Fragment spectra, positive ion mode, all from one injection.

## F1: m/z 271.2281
79.0552:17[C6H7+ loss of C10H24O3] 81.0708:66[C6H9+ loss of C10H22O3] 83.0865:33[C6H11+ loss of C10H20O3] 85.0657:35[C5H9O+ loss of C11H22O2] 91.0551:29[C7H7+ loss of C9H24O3] 93.0707:37[C7H9+ loss of C9H22O3] 95.0864:100[C7H11+ loss of C9H20O3] 97.0656:32[C6H9O+ loss of C10H22O2] 97.1021:19[C7H13+ loss of C9H18O3] 99.0812:26[C6H11O+ loss of C10H20O2] 101.0605:21[C5H9O2+ loss of C11H22O] 105.0343:77 105.0706:25[C8H9+ loss of C8H22O3] 107.0864:42[C8H11+ loss of C8H20O3] 109.0656:15[C7H9O+ loss of C9H22O2] 109.1020:80[C8H13+ loss of C8H18O3] 111.0812:25[C7H11O+ loss of C9H20O2] 113.0605:15[C6H9O2+ loss of C10H22O] 119.0862:21[C9H11+ loss of C7H20O3] 121.1019:52[C9H13+ loss of C7H18O3] 123.0812:27[C8H11O+ loss of C8H20O2] 123.1176:27[C9H15+ loss of C7H16O3] 133.1018:65[C10H13+ loss of C6H18O3] 135.1175:46[C10H15+ loss of C6H16O3] 137.0967:17[C9H13O+ loss of C7H18O2] 147.1174:15[C11H15+ loss of C5H16O3] 149.1331:25[C11H17+ loss of C5H14O3] 161.1332:15 165.0891:87 189.1647:31[C14H21+ loss of C2H10O3] 191.1802:28[C14H23+ loss of C2H8O3] 195.1004:23 209.1911:28[C14H25O+ loss of C2H6O2] 235.1692:20 253.1356:27 253.2186:18
Call: Ion formula probably C16H31O3+. (p = 0.79). Elutes at 5.3 min.

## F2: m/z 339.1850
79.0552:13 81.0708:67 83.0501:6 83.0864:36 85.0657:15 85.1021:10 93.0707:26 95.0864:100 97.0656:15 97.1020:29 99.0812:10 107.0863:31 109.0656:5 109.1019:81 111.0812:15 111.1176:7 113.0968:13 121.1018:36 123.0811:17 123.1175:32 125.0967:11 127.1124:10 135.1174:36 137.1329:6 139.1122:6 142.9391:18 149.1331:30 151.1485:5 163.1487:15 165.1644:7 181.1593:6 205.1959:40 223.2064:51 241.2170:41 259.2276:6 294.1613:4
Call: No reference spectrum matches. Formula candidates: C15H31O6S+ 0.26. By mass alone: 165.1644 C12H21+, 163.1487 C12H19+, 149.1331 C11H17+, 139.1122 C9H15O+, 137.1329 C10H17+, 135.1174 C10H15+, 127.1124 C8H15O+, 125.0967 C8H13O+, 123.1175 C9H15+, 123.0811 C8H11O+, 121.1018 C9H13+, 113.0968 C7H13O+, 111.1176 C8H15+, 111.0812 C7H11O+, 109.1019 C8H13+, 109.0656 C7H9O+, 107.0863 C8H11+, 99.0812 C6H11O+, 97.1020 C7H13+, 97.0656 C6H9O+, 95.0864 C7H11+, 93.0707 C7H9+, 85.1021 C6H13+, 85.0657 C5H9O+, 83.0864 C6H11+, 83.0501 C5H7O+, 81.0708 C6H9+, 79.0552 C6H7+. Elutes at 5.3 min.

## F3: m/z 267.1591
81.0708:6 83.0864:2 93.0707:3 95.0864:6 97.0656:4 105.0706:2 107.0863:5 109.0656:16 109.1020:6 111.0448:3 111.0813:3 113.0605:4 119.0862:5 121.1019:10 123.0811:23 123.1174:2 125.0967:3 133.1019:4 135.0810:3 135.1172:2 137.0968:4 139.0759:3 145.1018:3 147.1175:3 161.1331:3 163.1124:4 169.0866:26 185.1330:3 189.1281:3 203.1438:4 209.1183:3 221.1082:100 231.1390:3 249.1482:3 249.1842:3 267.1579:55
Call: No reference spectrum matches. Formula: undetermined. Precursor loses C6H10O4 to 121.1019. By mass alone: 123.0811 C8H11O+, 121.1019 C9H13+, 109.1020 C8H13+, 109.0656 C7H9O+, 107.0863 C8H11+, 95.0864 C7H11+, 81.0708 C6H9+. Elutes at 5.1 min.

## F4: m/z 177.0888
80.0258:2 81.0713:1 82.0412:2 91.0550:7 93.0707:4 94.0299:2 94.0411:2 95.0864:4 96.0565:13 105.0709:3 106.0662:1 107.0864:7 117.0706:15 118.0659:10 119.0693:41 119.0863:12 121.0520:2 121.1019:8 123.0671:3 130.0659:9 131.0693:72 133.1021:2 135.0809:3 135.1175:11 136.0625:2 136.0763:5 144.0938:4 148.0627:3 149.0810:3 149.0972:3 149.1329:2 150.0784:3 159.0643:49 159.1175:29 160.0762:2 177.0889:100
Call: Ion formula probably C7H9N6+. Possibly formed in the source. Some main peaks are unassigned, so the spectrum may be mixed. Elutes at 5.3 min.

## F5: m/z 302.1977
81.0708:8[C6H9+] 83.0864:5[C6H11+] 93.0707:3 95.0864:21[C7H11+] 97.0656:46[C6H9O+] 97.1020:3 99.0448:100[C5H7O2+] 99.0812:9[C6H11O+] 101.0604:6[C5H9O2+] 107.0863:5[C8H11+ loss of C7H17NO5] 109.0656:4 109.1019:12[C8H13+ loss of C7H15NO5] 111.0811:4[C7H11O+ loss of C8H17NO4] 113.0604:23[C6H9O2+ loss of C9H19NO3] 115.0761:11[C6H11O2+ loss of C9H17NO3] 121.1019:4[C9H13+ loss of C6H15NO5] 123.0811:6[C8H11O+ loss of C7H17NO4] 125.0968:4[C8H13O+ loss of C7H15NO4] 127.0760:16[C7H11O2+ loss of C8H17NO3] 133.1018:3 135.1174:4[C10H15+ loss of C5H13NO5] 136.0762:6 147.1174:3 149.1329:3 157.0865:38[C8H13O3+ loss of C7H15NO2] 161.1330:4 167.1072:5[C10H15O2+ loss of C5H13NO3] 175.1489:3 231.2115:6 249.1859:3 249.2225:8 261.1244:9 266.2487:12 267.1603:3 285.1707:4 302.1975:7[C15H28NO5+ (precursor)]
Call: Ion C15H28NO5+, likely [M+NH4]+ of C15H24O5; structure open. (p = 0.86). Elutes at 5.3 min.

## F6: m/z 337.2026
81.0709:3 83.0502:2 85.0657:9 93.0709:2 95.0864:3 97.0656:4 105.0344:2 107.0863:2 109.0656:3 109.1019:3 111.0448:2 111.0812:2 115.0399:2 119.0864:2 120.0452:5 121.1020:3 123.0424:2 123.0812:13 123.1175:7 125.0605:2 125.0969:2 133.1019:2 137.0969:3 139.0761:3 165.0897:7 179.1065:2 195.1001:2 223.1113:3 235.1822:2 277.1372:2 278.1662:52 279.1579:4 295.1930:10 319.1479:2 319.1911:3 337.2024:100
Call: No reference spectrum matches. Formula: undetermined. Precursor loses C2H2O to 295.1930. By mass alone: 123.1175 C9H15+, 123.0812 C8H11O+, 121.1020 C9H13+, 109.1019 C8H13+, 97.0656 C6H9O+, 95.0864 C7H11+, 85.0657 C5H9O+. Elutes at 5.3 min.

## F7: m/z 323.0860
91.0551:2 95.0864:2 97.0656:1 98.0067:7[C4H4NS+] 101.0605:1 107.0864:2 109.0656:2[C7H9O+] 109.1019:2 111.0447:2[C6H7O2+] 111.0812:1 113.0605:1 116.0172:1 119.0861:1 121.1018:1 123.0811:6 125.0966:1 130.0658:2[C9H8N+ loss of C9H7NO2S] 133.1015:1 137.0967:3 139.0759:1 146.0607:1 153.0917:1 162.0378:46[C9H8NS+ loss of C9H7NO2] 176.0535:8[C10H10NS+ loss of C8H5NO2] 179.1072:4 188.0172:2[C10H6NOS+ loss of C8H9NO] 193.1361:1 218.0278:7[C11H8NO2S+ loss of C7H7N] 247.1331:1 265.1437:2 265.1785:1 277.1803:1 278.1873:2 305.1756:1 306.0836:2 323.0860:100[C18H15N2O2S+ (precursor)]
Call: Ion formula probably C18H15N2O2S+. (p = 0.59). Elutes at 5.2 min.

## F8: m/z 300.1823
79.0551:8[C6H7+] 81.0708:17[C6H9+] 93.0707:9[C7H9+] 95.0864:93[C7H11+] 97.0656:51[C6H9O+] 99.0449:59[C5H7O2+] 101.0605:19[C5H9O2+ loss of C10H17NO3] 105.0706:7[C8H9+ loss of C7H17NO5] 107.0863:8[C8H11+ loss of C7H15NO5] 109.0656:20[C7H9O+ loss of C8H17NO4] 109.1019:40[C8H13+ loss of C7H13NO5] 111.0448:37[C6H7O2+ loss of C9H19NO3] 115.0761:7[C6H11O2+ loss of C9H15NO3] 119.0862:20[C9H11+ loss of C6H15NO5] 121.1019:20[C9H13+ loss of C6H13NO5] 123.0811:100[C8H11O+ loss of C7H15NO4] 125.0603:50[C7H9O2+ loss of C8H17NO3] 133.1019:7[C10H13+ loss of C5H13NO5] 135.1174:8[C10H15+ loss of C5H11NO5] 137.0966:54[C9H13O+ loss of C6H13NO4] 147.0810:30[C10H11O+ loss of C5H15NO4] 151.0759:8[C9H11O2+ loss of C6H15NO3] 157.0867:10[C8H13O3+ loss of C7H13NO2] 159.1174:8[C12H15+ loss of C3H11NO5] 165.0917:51[C10H13O2+ loss of C5H13NO3] 167.0709:18[C9H11O3+ loss of C6H15NO2] 175.1489:7[C13H19+ loss of C2H7NO5] 179.1073:24[C11H15O2+ loss of C4H11NO3] 189.0917:7[C12H13O2+ loss of C3H13NO3] 207.1023:14[C12H15O3+ loss of C3H11NO2] 247.1701:11 259.1452:8 265.1809:7 265.2169:23 282.2439:17 283.1551:46[C15H23O5+ loss of NH3]
Call: Ion C15H26NO5+, likely [M+NH4]+ of C15H22O5; structure open. (p = 0.90). Elutes at 5.1 min.

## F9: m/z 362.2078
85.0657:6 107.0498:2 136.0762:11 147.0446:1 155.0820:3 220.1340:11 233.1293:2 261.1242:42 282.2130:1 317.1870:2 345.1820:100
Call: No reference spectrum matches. Formula candidates: C19H28N3O4+ 0.83; C15H34NNaO5P+ 0.10. The first would be C19H27N3O4 as [M+H]+. Under C19H28N3O4+: peaks explained: 345.1820 C19H25N2O4+, 261.1242 C14H17N2O3+, 220.1340 C13H18NO2+, 136.0762 C8H10NO+, 85.0657 C5H9O+. Precursor loses NH3 to 345.1820. Elutes at 5.3 min.

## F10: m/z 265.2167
79.0552:10[C6H7+ loss of C11H22O2] 81.0708:36[C6H9+ loss of C11H20O2] 83.0865:14[C6H11+ loss of C11H18O2] 93.0708:20[C7H9+ loss of C10H20O2] 95.0864:47[C7H11+ loss of C10H18O2] 97.1021:8[C7H13+ loss of C10H16O2] 105.0706:10[C8H9+ loss of C9H20O2] 107.0863:25[C8H11+ loss of C9H18O2] 109.0656:10[C7H9O+ loss of C10H20O] 109.1020:39[C8H13+ loss of C9H16O2] 111.0814:9[C7H11O+ loss of C10H18O] 118.0658:11 119.0863:15[C9H11+ loss of C8H18O2] 120.0451:15 121.0655:12[C8H9O+ loss of C9H20O] 121.1019:32[C9H13+ loss of C8H16O2] 123.0812:23[C8H11O+ loss of C9H18O] 123.1176:20[C9H15+ loss of C8H14O2] 125.0968:13[C8H13O+ loss of C9H16O] 133.1019:19[C10H13+ loss of C7H16O2] 135.1174:25[C10H15+ loss of C7H14O2] 137.0968:11[C9H13O+ loss of C8H16O] 145.1018:12[C11H13+ loss of C6H16O2] 147.1174:17[C11H15+ loss of C6H14O2] 148.0400:10 149.0969:9[C10H13O+ loss of C7H16O] 149.1331:23[C11H17+ loss of C6H12O2] 159.1174:15 173.1333:12 187.1489:9[C14H19+ loss of C3H10O2] 189.1647:11[C14H21+ loss of C3H8O2] 207.1365:100 229.1958:23[C17H25+ loss of 2 H2O] 247.0875:17 247.2065:15[C17H27O+ loss of H2O] 265.2180:69[C17H29O2+ (precursor)]
Call: The ion is C17H29O2+. (p = 1.00). Elutes at 5.2 min.

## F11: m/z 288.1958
81.0708:14[C6H9+] 91.0550:17[C7H7+ loss of C11H19NO2] 95.0864:23[C7H11+ loss of C11H15NO2] 97.0657:9[C6H9O+ loss of C12H17NO] 99.0814:8[C6H11O+ loss of C12H15NO] 105.0343:100[C7H5O+ loss of C11H21NO] 105.0706:9[C8H9+ loss of C10H17NO2] 107.0863:10[C8H11+ loss of C10H15NO2] 109.0656:8[C7H9O+ loss of C11H17NO] 109.1019:27[C8H13+ loss of C10H13NO2] 111.0812:14[C7H11O+ loss of C11H15NO] 113.0605:10[C6H9O2+ loss of C12H17N] 117.0706:10[C9H9+ loss of C9H17NO2] 119.0861:9[C9H11+ loss of C9H15NO2] 121.1019:15[C9H13+ loss of C9H13NO2] 127.0760:8[C7H11O2+ loss of C11H15N] 133.1018:69[C10H13+ loss of C8H13NO2] 135.1174:12[C10H15+ loss of C8H11NO2] 143.0708:9 143.0860:8[C11H11+ loss of C7H15NO2] 145.0764:8 149.1331:8[C11H17+ loss of C7H9NO2] 155.0712:14 161.0713:46 161.1331:11[C12H17+ loss of C6H9NO2] 169.1017:8[C13H13+ loss of C5H13NO2] 173.0967:10[C12H13O+ loss of C6H13NO] 187.1124:15[C13H15O+ loss of C5H11NO] 189.1646:35[C14H21+ loss of C4H5NO2] 214.1809:20 235.1484:13[C18H19+ loss of 2 H2O + NH3] 235.1699:13[C15H23O2+ loss of C3H3N] 253.1585:13 253.1805:15 271.1704:40[C18H23O2+ loss of NH3] 288.1959:22[C18H26NO2+ (precursor)]
Call: Ion formula probably C18H26NO2+. This ion alone may not settle the call. (p = 0.65). Elutes at 5.3 min.

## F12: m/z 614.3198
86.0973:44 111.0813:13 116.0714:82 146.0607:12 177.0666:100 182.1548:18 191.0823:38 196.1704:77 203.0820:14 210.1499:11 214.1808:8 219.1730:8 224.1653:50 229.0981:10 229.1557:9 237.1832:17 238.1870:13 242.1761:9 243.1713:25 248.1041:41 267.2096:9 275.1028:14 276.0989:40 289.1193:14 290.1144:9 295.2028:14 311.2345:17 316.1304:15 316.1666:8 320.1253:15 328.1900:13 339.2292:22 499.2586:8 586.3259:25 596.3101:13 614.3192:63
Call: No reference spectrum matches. Formula: undetermined. Precursor loses H2O to 596.3101, CO to 586.3259. By mass alone: 116.0714 C5H10NO2+, 111.0813 C7H11O+, 86.0973 C5H12N+. Elutes at 5.3 min.

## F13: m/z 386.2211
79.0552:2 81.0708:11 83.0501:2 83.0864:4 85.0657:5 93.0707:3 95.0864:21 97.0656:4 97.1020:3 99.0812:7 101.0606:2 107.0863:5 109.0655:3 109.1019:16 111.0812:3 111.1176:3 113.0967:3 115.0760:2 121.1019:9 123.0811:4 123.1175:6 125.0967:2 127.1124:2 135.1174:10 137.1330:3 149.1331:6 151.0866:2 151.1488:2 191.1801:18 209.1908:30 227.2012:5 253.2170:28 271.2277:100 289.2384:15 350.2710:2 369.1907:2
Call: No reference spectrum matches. Formula: undetermined. By mass alone: 149.1331 C11H17+, 135.1174 C10H15+, 123.1175 C9H15+, 121.1019 C9H13+, 109.1019 C8H13+, 99.0812 C6H11O+, 95.0864 C7H11+, 85.0657 C5H9O+, 81.0708 C6H9+. Elutes at 5.3 min.

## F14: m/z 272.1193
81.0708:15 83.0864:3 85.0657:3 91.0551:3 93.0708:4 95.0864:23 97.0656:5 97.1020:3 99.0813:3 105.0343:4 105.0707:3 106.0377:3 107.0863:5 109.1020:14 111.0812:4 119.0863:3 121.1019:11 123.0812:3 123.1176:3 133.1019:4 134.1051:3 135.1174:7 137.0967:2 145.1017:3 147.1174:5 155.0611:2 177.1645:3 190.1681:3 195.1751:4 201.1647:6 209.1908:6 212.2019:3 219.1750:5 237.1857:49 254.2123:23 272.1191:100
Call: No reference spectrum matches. Formula: undetermined. By mass alone: 145.1017 C11H13+, 133.1019 C10H13+, 119.0863 C9H11+, 107.0863 C8H11+, 105.0707 C8H9+, 93.0708 C7H9+, 91.0551 C7H7+, 81.0708 C6H9+. Elutes at 5.3 min.

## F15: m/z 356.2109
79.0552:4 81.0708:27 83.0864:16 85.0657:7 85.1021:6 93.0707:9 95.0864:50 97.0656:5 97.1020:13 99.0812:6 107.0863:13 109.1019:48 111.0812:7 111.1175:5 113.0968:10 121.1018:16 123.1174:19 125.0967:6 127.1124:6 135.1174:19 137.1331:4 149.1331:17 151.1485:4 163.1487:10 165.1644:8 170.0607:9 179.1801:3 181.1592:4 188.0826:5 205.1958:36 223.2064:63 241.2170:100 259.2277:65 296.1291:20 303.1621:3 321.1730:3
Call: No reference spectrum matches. Formula candidates: C18H31ClN3O2+ 0.12. By mass alone: 165.1644 C12H21+, 163.1487 C12H19+, 149.1331 C11H17+, 135.1174 C10H15+, 127.1124 C8H15O+, 125.0967 C8H13O+, 123.1174 C9H15+, 121.1018 C9H13+, 113.0968 C7H13O+, 111.1175 C8H15+, 111.0812 C7H11O+, 109.1019 C8H13+, 107.0863 C8H11+, 99.0812 C6H11O+, 97.1020 C7H13+, 97.0656 C6H9O+, 95.0864 C7H11+, 93.0707 C7H9+, 85.1021 C6H13+, 85.0657 C5H9O+, 83.0864 C6H11+, 81.0708 C6H9+. Elutes at 5.3 min.

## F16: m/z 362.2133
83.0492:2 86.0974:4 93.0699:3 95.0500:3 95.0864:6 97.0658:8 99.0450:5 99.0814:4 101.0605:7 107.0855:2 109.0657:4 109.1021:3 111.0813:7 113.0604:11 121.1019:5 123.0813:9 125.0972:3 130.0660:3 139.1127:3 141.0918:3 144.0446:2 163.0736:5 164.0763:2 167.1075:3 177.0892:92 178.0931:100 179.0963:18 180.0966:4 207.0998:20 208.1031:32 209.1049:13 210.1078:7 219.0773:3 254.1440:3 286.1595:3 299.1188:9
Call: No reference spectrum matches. Formula: undetermined. By mass alone: 123.0813 C8H11O+, 121.1019 C9H13+, 113.0604 C6H9O2+, 111.0813 C7H11O+, 101.0605 C5H9O2+, 99.0450 C5H7O2+, 97.0658 C6H9O+, 95.0864 C7H11+. Elutes at 5.2 min.

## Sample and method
Listed for the study as a whole: Epicoccum, Bacillus
MS platform: Q Exactive
Preparation in this study: Crude extracts of 1 L cultures grown for 1 week; analysed on a Q Exactive mass spectrometer.
Sample metadata: material: crude extract of culture; time: 1 week
Study: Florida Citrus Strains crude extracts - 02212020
Keywords: citrus
